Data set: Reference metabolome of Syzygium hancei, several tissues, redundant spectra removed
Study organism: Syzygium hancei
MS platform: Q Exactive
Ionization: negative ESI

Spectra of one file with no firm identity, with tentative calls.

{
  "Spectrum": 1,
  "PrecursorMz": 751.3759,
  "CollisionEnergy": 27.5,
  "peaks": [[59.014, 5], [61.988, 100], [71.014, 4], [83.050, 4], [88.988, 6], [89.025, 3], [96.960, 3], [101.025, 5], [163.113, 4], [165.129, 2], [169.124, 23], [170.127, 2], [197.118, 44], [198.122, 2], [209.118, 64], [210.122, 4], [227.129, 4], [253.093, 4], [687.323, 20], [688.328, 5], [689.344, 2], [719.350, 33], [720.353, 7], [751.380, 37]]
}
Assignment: Tentative composition C35H59O17-. Confidence 0.77.
Annotated peaks: 751.380: C35H59O17- precursor | 719.350: C34H55O16- loss of CH4O | 687.323: C33H51O15- loss of C2H8O2 | 253.093: C9H17O8- | 227.129: C12H19O4- | 209.118: C12H17O3- | 197.118: C11H17O3- | 169.124: C10H17O2- | 101.025: C4H5O3- | 88.988: C2HO4- | 83.050: C5H7O- | 71.014: C3H3O2- | 59.014: C2H3O2-

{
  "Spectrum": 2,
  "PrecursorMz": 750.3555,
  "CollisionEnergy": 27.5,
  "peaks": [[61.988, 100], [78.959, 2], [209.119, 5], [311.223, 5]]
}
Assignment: Ranked ion formulas (unconfirmed): C47H48N3O6- (score 0.27, explains 87%).

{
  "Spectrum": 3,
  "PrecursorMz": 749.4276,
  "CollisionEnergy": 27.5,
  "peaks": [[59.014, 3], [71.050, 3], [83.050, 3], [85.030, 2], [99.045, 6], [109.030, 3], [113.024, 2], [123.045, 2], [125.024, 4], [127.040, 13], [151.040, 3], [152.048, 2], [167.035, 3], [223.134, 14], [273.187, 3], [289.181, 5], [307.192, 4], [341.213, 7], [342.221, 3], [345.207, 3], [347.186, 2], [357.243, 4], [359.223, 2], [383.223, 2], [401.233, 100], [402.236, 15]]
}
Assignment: Ranked ion formulas (unconfirmed): C44H61O10- (score 0.83, explains 100%). If right, neutral C44H62O10, [M-H]-. Under C44H61O10-: peaks explained: 401.233 C24H33O5-, 341.213 C22H29O3-, 289.181 C18H25O3-, 223.134 C13H19O3-, 127.040 C6H7O3-, 99.045 C5H7O2-.

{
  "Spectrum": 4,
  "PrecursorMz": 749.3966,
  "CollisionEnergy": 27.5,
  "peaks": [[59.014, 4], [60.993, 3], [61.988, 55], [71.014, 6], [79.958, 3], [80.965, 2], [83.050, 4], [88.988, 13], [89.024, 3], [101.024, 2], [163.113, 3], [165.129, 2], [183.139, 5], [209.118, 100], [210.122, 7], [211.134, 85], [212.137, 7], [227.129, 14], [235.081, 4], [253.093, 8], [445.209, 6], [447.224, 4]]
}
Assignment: Tentative composition C36H61O16-. Confidence 0.51.
Annotated peaks: 447.224: C21H35O10- | 445.209: C21H33O10- | 253.093: C9H17O8- | 227.129: C12H19O4- | 211.134: C12H19O3- | 209.118: C12H17O3- | 183.139: C11H19O2- | 88.988: C2HO4- | 71.014: C3H3O2- | 59.014: C2H3O2-

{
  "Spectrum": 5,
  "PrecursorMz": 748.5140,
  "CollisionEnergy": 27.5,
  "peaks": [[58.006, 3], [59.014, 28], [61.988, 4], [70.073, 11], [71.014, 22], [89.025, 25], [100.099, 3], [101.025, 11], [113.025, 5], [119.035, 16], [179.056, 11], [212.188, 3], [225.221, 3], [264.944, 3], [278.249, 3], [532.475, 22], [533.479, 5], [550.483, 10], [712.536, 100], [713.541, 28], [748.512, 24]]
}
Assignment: A weak lead: HexCer 34:2;O3, C40H75NO9, [M+Cl]-. Confidence 0.54.
Annotated peaks: 748.512: C40H75ClNO9- precursor | 712.536: C40H74NO9- loss of HCl | 532.475: C34H62NO3- | 179.056: C6H11O6- | 119.035: C4H7O4- | 113.025: C5H5O3- | 101.025: C4H5O3- | 89.025: C3H5O3- | 71.014: C3H3O2- | 59.014: C2H3O2-

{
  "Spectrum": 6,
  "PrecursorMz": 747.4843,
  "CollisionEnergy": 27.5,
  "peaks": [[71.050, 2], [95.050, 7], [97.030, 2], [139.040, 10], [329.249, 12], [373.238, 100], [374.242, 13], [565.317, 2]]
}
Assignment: Tentative composition C46H67O8-. Confidence 0.64.
Annotated peaks: 373.238: C23H33O4- | 329.249: C22H33O2- | 139.040: C7H7O3- | 95.050: C6H7O-

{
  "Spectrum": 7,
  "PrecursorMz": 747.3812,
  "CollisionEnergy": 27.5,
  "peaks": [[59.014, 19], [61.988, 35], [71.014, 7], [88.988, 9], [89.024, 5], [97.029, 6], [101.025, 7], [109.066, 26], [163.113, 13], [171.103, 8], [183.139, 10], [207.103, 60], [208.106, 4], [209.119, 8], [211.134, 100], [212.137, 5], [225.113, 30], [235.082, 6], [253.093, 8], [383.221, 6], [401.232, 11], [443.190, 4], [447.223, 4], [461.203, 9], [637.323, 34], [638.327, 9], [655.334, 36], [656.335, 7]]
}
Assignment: Tentative composition C36H59O16-. Confidence 0.63.
Annotated peaks: 655.334: C33H51O13- loss of C3H8O3 | 637.323: C33H49O12- loss of C3H10O4 | 461.203: C21H33O11- | 447.223: C21H35O10- | 253.093: C9H17O8- | 235.082: C9H15O7- | 225.113: C12H17O4- | 211.134: C12H19O3- | 209.119: C12H17O3- | 207.103: C12H15O3- | 183.139: C11H19O2- | 171.103: C9H15O3- | 163.113: C11H15O- | 109.066: C7H9O- | 101.025: C4H5O3- | 97.029: C5H5O2- | 89.024: C3H5O3- | 88.988: C2HO4- | 71.014: C3H3O2- | 59.014: C2H3O2-

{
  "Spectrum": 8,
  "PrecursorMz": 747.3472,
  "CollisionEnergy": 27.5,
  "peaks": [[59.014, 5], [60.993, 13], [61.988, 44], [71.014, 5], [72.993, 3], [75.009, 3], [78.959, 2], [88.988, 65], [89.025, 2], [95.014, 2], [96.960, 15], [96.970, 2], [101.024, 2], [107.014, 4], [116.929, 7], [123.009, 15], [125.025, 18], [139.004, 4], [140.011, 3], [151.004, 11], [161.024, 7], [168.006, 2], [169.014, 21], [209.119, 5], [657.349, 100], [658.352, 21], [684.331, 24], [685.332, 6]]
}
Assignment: Small ions: 125.025 C6H5O3-, 71.014 C3H3O2-, 59.014 C2H3O2-.

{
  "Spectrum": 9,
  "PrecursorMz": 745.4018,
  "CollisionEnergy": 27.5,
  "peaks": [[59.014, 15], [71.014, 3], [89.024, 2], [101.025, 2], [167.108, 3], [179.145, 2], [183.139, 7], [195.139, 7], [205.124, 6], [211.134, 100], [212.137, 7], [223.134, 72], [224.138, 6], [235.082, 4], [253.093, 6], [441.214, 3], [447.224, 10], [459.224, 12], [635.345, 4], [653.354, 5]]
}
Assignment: Tentative composition C37H61O15-. Confidence 0.59.
Annotated peaks: 653.354: C34H53O12- loss of C3H8O3 | 635.345: C34H51O11- loss of C3H10O4 | 459.224: C22H35O10- | 447.224: C21H35O10- | 253.093: C9H17O8- | 223.134: C13H19O3- | 211.134: C12H19O3- | 205.124: C13H17O2- | 195.139: C12H19O2- | 183.139: C11H19O2- | 59.014: C2H3O2-

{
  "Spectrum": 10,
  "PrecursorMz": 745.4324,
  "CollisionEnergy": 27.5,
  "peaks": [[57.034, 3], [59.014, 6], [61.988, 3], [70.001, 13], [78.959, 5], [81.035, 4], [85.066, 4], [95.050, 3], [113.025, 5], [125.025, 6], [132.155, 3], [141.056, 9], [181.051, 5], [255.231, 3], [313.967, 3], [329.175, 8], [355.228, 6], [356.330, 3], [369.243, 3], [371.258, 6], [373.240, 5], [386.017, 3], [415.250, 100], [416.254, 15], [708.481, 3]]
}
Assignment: Small ions: 141.056 C7H9O3-, 125.025 C6H5O3-, 59.014 C2H3O2-.

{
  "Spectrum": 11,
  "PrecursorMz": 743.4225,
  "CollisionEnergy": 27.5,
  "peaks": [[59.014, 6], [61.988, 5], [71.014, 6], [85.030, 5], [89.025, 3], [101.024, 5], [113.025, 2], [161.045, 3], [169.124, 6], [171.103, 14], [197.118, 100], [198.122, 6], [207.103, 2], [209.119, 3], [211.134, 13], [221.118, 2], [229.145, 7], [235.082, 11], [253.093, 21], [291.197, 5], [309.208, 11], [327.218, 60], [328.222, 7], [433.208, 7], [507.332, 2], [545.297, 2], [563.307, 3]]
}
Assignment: Tentative composition C38H63O14-. Confidence 0.81.
Annotated peaks: 433.208: C20H33O10- | 327.218: C18H31O5- | 309.208: C18H29O4- | 291.197: C18H27O3- | 253.093: C9H17O8- | 235.082: C9H15O7- | 229.145: C12H21O4- | 211.134: C12H19O3- | 197.118: C11H17O3- | 171.103: C9H15O3- | 169.124: C10H17O2- | 101.024: C4H5O3- | 85.030: C4H5O2- | 71.014: C3H3O2- | 59.014: C2H3O2-

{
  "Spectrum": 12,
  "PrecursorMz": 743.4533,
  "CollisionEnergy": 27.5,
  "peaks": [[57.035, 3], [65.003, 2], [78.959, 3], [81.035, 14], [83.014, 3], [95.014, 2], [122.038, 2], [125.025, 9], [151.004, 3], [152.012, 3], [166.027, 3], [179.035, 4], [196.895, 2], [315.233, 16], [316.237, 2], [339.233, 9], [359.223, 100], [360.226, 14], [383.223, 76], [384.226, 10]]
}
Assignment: Small ions: 125.025 C6H5O3-, 81.035 C5H5O-.

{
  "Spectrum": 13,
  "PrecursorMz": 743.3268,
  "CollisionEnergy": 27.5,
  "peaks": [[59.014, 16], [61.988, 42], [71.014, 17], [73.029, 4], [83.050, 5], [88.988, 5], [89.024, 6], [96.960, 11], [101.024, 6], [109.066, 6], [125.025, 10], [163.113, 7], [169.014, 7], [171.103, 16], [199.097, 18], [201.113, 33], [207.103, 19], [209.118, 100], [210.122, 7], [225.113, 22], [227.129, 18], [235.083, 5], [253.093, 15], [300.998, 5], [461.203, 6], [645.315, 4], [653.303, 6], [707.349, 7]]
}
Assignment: Small ions: 171.103 C9H15O3-, 163.113 C11H15O-, 125.025 C6H5O3-, 109.066 C7H9O-, 101.024 C4H5O3-, 89.024 C3H5O3-, 83.050 C5H7O-, 71.014 C3H3O2-, 59.014 C2H3O2-. Ranked ion formulas (unconfirmed): C34H51N2O16- (score 0.10, explains 93%).

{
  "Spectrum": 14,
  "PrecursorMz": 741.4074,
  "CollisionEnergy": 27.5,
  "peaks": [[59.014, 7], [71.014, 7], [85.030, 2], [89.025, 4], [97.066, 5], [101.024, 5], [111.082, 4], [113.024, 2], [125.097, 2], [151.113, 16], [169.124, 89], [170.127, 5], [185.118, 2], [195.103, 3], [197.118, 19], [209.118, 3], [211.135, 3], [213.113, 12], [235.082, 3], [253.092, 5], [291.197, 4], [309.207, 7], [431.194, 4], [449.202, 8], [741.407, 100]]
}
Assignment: Likely formula C38H62O14 ([M-H]-, ion C38H61O14-). Confidence 0.75.
Annotated peaks: 741.407: C38H61O14- precursor | 431.194: C20H31O10- | 291.197: C18H27O3- | 213.113: C11H17O4- | 197.118: C11H17O3- | 169.124: C10H17O2- | 151.113: C10H15O- | 111.082: C7H11O- | 101.024: C4H5O3- | 97.066: C6H9O- | 89.025: C3H5O3- | 71.014: C3H3O2- | 59.014: C2H3O2-

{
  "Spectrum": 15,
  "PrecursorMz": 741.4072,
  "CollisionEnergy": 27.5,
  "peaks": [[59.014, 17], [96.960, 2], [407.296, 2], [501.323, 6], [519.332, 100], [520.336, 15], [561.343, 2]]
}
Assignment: Tentatively CC1CCC2(C(=O)OC3OC(CO)C(O)C(O)C3O)CCC3(C)C(=CCC4C5(C)CC(O)C(O)C(CO)(CO)C5CCC43C)C2C1(C)O or a related isomer (C36H58O12, [M+CH3COO]-). Class: Prenol lipids. Confidence 0.52.
Annotated peaks: 519.332: C30H47O7- | 501.323: C30H45O6- | 59.014: C2H3O2-
Candidates for C36H58O12 [M+CH3COO]-, with the chance of each: CC1(C)CCC2(C(=O)OC3OC(CO)C(O)C(O)C3O)CCC3(C)C(=CCC4C5(C)CC(O)C(O)C(CO)(CO)C5CCC43C)C2C1O 4% | CC1CCC2(C(=O)OC3OC(CO)C(O)C(O)C3O)CCC3(C)C(=CCC4C5(C)CC(O)C(O)C(CO)(CO)C5CCC43C)C2C1(C)O 4% | CC1(O)C(CO)CCC2(C(=O)OC3OC(CO)C(O)C(O)C3O)CCC3(C)C(=CCC4C5(C)CC(O)C(O)C(C)(CO)C5CCC43C)C21 3% | something else 89%

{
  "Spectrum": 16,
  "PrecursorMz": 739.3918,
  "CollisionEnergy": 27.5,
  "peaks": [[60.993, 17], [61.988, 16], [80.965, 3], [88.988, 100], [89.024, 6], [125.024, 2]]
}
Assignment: Tentative composition C38H59O14-. Confidence 0.57.
Annotated peaks: 89.024: C3H5O3- | 88.988: C2HO4- | 60.993: CHO3-

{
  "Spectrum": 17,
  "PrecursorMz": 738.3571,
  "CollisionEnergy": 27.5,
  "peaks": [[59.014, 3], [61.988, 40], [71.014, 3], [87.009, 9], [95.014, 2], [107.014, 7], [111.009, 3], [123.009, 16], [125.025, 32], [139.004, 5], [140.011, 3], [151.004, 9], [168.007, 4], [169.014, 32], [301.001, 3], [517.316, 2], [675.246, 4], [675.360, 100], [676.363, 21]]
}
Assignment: Small ions: 125.025 C6H5O3-, 87.009 C3H3O3-.

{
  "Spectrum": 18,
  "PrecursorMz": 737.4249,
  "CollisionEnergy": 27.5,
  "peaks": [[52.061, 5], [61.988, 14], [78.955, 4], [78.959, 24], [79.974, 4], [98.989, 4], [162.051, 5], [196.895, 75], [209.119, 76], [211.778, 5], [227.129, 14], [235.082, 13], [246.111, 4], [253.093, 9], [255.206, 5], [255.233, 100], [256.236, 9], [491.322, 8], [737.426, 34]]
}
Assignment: Tentative composition C36H66O13P-. Confidence 0.58.
Annotated peaks: 737.426: C36H66O13P- precursor | 255.233: C16H31O2- | 253.093: C9H17O8- | 235.082: C9H15O7- | 227.129: C12H19O4- | 209.119: C12H17O3- | 78.959: O3P-

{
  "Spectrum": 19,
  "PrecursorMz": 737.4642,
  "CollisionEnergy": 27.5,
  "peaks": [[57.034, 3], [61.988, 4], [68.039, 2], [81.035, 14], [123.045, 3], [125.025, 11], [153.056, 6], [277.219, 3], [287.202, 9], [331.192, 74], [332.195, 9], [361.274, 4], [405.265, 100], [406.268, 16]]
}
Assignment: Small ions: 153.056 C8H9O3-, 125.025 C6H5O3-, 81.035 C5H5O-.
